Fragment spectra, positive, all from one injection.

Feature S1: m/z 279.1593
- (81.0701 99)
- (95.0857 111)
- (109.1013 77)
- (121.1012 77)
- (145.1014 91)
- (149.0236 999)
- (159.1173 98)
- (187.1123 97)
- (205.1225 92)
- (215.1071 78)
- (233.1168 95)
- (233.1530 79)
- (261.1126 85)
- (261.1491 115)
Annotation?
Likely formula C16H22O4 ([M+H]+, ion C16H23O4+). Class: Benzene and substituted derivatives. Observed at 4 s.
Candidates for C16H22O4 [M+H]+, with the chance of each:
Dibutyl phthalate, CCCCOC(=O)c1ccccc1C(=O)OCCCC: 27%
Diisobutyl phthalate, CC(C)COC(=O)c1ccccc1C(=O)OCC(C)C: 7%
Octyl hydrogen phthalate, CCCCCCCCOC(=O)c1ccccc1C(=O)O: 6%
MEHP, CCCCC(CC)COC(=O)c1ccccc1C(=O)O: 5%
Di-tert-butyl phthalate, CC(C)(C)OC(=O)c1ccccc1C(=O)OC(C)(C)C: 4%
none of these: 51%
Peaks:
81.0701 = C6H9+ (C10H14O4 lost)
95.0857 = C7H11+ (C9H12O4 lost)
109.1013 = C8H13+ (C8H10O4 lost)
121.1012 = C9H13+ (C7H10O4 lost)
145.1014 = C11H13+ (C5H10O4 lost)
149.0236 = C8H5O3+ (C8H18O lost)
159.1173 = C12H15+ (C4H8O4 lost)
187.1123 = C13H15O+ (C3H8O3 lost)
205.1225 = C13H17O2+ (C3H6O2 lost)
215.1071 = C14H15O2+ (C2H8O2 lost)
233.1168 = C14H17O3+ (C2H6O lost)
233.1530 = C15H21O2+ (CH2O2 lost)
261.1491 = C16H21O3+ (H2O lost)

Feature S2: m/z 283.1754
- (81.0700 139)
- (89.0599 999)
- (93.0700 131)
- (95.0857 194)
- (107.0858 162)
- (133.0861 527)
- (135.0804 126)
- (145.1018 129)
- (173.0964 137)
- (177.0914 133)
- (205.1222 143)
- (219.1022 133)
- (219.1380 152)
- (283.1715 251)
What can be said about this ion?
Ion formula probably C12H27O7+. Observed at 5 s.
Candidates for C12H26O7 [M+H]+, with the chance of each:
Hexaethylene glycol, OCCOCCOCCOCCOCCOCCO: 34%
none of these: 66%
Peaks:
81.0700 = C6H9+
89.0599 = C4H9O2+ (C8H18O5 lost)
93.0700 = C7H9+ (C5H18O7 lost)
95.0857 = C7H11+ (C5H16O7 lost)
107.0858 = C8H11+ (C4H16O7 lost)
135.0804 = C9H11O+ (C3H16O6 lost)
145.1018 = C11H13+ (CH14O7 lost)

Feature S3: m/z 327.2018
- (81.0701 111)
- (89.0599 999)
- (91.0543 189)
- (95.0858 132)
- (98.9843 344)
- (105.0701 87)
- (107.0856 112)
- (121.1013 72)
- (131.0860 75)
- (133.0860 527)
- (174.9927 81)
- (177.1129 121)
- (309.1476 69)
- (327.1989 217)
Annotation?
[M+H]+ of C14H30O8; best candidate, uncertain: heptaethylene glycol, OCCOCCOCCOCCOCCOCCOCCO. Class: Organooxygen compounds. Observed at 8 s.
Candidates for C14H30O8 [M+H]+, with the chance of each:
heptaethylene glycol, OCCOCCOCCOCCOCCOCCOCCO: 64%
none of these: 36%
Peaks:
81.0701 = C6H9+
89.0599 = C4H9O2+
91.0543 = C7H7+
95.0858 = C7H11+
105.0701 = C8H9+
107.0856 = C8H11+
121.1013 = C9H13+
131.0860 = C10H11+ (C4H20O8 lost)
177.1129 = C8H17O4+ (C6H14O4 lost)
327.1989 = C14H31O8+ precursor

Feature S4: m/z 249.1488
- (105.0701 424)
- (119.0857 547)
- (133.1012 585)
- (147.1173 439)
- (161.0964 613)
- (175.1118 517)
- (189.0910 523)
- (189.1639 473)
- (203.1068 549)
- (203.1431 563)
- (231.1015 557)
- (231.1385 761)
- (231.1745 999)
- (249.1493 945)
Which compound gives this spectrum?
Likely formula C15H20O3 ([M+H]+, ion C15H21O3+). Class: Prenol lipids. Observed at 9 s.
Peaks:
105.0701 = C8H9+ (C7H12O3 lost)
119.0857 = C9H11+ (C6H10O3 lost)
147.1173 = C11H15+ (C4H6O3 lost)
161.0964 = C11H13O+ (C4H8O2 lost)
175.1118 = C12H15O+ (C3H6O2 lost)
189.0910 = C12H13O2+ (C3H8O lost)
203.1068 = C13H15O2+ (C2H6O lost)
203.1431 = C14H19O+ (CH2O2 lost)
231.1385 = C15H19O2+ (H2O lost)
249.1493 = C15H21O3+ precursor

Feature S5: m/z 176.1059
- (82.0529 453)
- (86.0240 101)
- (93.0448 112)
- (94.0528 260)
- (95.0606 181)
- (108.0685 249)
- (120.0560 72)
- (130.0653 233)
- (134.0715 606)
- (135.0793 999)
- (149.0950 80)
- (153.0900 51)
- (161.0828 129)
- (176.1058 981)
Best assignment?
Fragments with one fitting formula: 161.0828 C8H9N4+, 134.0715 C7H8N3+, 130.0653 C9H8N+, 120.0560 C6H6N3+. Possible markers: 130.0653 (indole methylene). No confident formula. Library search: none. Observed at 29 s.

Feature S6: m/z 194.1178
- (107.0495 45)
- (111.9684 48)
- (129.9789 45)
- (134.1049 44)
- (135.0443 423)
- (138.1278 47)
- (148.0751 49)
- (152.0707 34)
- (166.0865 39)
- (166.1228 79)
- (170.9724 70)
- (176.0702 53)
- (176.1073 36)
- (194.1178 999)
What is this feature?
Likely formula C11H15NO2 ([M+H]+, ion C11H16NO2+). Observed at 31 s.
Peaks:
107.0495 = C7H7O+ (C4H9NO lost)
135.0443 = C8H7O2+ (C3H9N lost)
138.1278 = C9H16N+ (C2O2 lost)
148.0751 = C9H10NO+ (C2H6O lost)
152.0707 = C8H10NO2+ (C3H6 lost)
166.0865 = C9H12NO2+ (C2H4 lost)
166.1228 = C10H16NO+ (CO lost)
176.1073 = C11H14NO+ (H2O lost)
194.1178 = C11H16NO2+ precursor

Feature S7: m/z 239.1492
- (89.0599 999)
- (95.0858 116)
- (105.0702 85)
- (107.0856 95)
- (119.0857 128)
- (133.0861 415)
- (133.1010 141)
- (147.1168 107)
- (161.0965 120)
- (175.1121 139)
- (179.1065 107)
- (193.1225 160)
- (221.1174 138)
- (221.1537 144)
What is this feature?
Likely formula C10H22O6 ([M+H]+, ion C10H23O6+). Observed at 31 s.
Candidates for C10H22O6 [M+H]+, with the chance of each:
pentaethylene glycol, OCCOCCOCCOCCOCCO: 41%
none of these: 59%
Peaks:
89.0599 = C4H9O2+ (C6H14O4 lost)
95.0858 = C7H11+ (C3H12O6 lost)
105.0702 = C8H9+ (C2H14O6 lost)
107.0856 = C8H11+ (C2H12O6 lost)
119.0857 = C9H11+ (CH12O6 lost)

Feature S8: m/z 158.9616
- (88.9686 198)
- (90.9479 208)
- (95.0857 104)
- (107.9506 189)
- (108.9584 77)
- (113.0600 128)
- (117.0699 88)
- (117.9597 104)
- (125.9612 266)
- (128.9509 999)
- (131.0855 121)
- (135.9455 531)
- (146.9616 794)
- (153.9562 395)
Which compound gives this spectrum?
Reads as inorganic or metal-containing ion. Observed at 32 s.

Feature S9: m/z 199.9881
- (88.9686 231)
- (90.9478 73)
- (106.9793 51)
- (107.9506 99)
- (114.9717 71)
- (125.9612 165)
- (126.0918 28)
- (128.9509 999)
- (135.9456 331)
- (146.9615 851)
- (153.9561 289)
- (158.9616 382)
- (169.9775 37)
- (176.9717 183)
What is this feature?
Reads as inorganic or metal-containing ion. Observed at 32 s.

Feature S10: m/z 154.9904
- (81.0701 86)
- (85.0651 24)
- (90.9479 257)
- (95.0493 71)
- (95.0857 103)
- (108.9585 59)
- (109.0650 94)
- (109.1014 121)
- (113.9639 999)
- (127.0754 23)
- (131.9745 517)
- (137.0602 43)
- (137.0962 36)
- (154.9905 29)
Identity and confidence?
Reads as iron adduct ion (FeC4H7N2O+). Observed at 33 s.

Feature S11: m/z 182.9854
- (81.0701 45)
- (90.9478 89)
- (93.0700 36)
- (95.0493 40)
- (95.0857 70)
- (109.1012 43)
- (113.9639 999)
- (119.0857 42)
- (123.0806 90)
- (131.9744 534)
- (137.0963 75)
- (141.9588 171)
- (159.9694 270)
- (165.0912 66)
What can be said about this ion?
Reads as iron adduct ion (FeC5H7N2O2+). This scan alone may not settle the call. Observed at 33 s.

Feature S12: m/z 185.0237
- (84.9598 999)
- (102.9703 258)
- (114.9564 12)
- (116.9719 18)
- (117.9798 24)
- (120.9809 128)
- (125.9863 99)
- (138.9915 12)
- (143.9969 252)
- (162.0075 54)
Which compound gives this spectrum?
Reads as calcium adduct ion (CaC5H9N2O3+). Observed at 34 s.

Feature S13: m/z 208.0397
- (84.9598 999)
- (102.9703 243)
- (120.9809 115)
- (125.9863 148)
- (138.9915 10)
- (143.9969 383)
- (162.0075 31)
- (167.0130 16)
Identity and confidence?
Reads as calcium adduct ion (CaC7H10N3O2+). Observed at 35 s.

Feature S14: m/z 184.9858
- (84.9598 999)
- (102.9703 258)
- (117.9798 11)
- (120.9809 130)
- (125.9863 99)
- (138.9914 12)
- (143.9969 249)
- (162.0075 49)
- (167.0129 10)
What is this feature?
Reads as inorganic or metal-containing ion. Observed at 35 s.

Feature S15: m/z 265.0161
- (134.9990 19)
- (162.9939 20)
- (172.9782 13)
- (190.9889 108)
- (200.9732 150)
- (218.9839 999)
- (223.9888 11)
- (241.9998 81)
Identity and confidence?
Reads as metal adduct ion. Observed at 36 s.

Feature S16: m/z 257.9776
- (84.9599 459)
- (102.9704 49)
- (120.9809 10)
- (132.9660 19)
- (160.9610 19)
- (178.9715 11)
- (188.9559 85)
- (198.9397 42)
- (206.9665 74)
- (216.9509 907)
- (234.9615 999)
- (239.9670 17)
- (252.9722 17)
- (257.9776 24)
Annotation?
Reads as inorganic or metal-containing ion. Observed at 36 s.

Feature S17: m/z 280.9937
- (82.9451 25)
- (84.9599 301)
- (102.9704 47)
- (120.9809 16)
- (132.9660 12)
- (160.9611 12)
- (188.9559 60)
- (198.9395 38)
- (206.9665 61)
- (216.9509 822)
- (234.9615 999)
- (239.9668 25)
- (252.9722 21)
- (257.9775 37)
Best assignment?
Reads as inorganic or metal-containing ion. Observed at 36 s.

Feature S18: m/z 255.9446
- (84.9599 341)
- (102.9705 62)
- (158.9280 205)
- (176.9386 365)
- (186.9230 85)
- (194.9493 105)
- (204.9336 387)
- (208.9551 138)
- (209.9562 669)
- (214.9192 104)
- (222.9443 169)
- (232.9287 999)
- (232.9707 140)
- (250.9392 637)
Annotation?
Reads as inorganic or metal-containing ion. Observed at 36 s.

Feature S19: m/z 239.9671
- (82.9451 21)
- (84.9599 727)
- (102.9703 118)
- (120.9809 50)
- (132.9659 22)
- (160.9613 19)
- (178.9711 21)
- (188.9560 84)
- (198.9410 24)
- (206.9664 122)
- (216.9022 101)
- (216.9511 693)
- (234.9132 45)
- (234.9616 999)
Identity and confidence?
Reads as inorganic or metal-containing ion. Observed at 37 s.

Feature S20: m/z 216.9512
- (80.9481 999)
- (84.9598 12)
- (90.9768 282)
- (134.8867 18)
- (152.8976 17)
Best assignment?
Reads as inorganic or metal-containing ion. Observed at 37 s.

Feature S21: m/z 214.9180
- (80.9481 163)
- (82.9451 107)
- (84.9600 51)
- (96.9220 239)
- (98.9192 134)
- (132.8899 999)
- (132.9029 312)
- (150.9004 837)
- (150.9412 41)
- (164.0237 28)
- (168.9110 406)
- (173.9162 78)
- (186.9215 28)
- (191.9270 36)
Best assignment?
Reads as inorganic or metal-containing ion. Observed at 37 s.

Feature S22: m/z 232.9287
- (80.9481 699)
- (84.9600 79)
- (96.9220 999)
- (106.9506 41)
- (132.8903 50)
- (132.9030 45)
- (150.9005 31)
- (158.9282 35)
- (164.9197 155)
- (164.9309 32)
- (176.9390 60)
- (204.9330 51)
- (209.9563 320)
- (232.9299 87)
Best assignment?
Reads as inorganic or metal-containing ion. Observed at 38 s.

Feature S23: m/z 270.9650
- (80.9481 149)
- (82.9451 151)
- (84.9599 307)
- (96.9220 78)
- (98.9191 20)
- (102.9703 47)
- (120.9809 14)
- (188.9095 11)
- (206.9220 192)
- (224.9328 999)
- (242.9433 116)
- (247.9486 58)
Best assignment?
Reads as inorganic or metal-containing ion. Observed at 38 s.

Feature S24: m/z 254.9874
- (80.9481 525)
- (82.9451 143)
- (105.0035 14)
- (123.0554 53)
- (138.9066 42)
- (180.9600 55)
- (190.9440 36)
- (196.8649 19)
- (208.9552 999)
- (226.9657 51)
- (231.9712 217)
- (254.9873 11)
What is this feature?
Reads as inorganic or metal-containing ion. Observed at 38 s.

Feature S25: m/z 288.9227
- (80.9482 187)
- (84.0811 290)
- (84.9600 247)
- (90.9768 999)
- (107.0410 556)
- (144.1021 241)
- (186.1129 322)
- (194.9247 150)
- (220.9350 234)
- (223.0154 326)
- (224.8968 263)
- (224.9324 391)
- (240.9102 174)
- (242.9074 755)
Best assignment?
Reads as inorganic or metal-containing ion. This scan alone may not settle the call. Observed at 39 s.

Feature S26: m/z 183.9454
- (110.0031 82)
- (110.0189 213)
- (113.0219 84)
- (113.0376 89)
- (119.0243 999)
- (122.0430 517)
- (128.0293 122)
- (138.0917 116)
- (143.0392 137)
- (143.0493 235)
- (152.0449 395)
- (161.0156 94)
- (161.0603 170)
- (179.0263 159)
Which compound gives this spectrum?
No confident formula. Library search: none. Observed at 39 s.

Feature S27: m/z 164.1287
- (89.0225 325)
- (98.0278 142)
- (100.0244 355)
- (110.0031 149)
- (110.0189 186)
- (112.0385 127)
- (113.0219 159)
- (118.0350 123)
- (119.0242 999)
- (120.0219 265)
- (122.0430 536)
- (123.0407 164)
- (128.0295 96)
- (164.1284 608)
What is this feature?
Ion formula probably C7H18NO3+. This scan alone may not settle the call. Much of the strong signal is not assigned to this ion. Observed at 40 s.

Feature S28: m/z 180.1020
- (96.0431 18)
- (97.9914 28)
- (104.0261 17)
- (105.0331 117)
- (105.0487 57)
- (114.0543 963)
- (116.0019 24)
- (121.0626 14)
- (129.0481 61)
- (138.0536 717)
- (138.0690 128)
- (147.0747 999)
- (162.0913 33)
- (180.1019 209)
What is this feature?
The ion is C10H14NO2+. This scan alone may not settle the call. Observed at 41 s.

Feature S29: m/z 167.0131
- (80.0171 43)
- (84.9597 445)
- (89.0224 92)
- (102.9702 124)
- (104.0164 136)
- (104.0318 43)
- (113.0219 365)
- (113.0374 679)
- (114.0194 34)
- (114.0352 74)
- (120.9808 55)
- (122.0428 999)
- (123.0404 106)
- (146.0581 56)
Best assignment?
Reads as inorganic or metal-containing ion. This scan alone may not settle the call. Observed at 41 s.

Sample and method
Source given for the study: environmental samples
Instrument: Q Exactive
Preparation in this study: Water and aerosol filter extracts cleaned up by PPL solid-phase extraction, analysed by non-targeted LC-MS/MS on a Q Exactive.
Material: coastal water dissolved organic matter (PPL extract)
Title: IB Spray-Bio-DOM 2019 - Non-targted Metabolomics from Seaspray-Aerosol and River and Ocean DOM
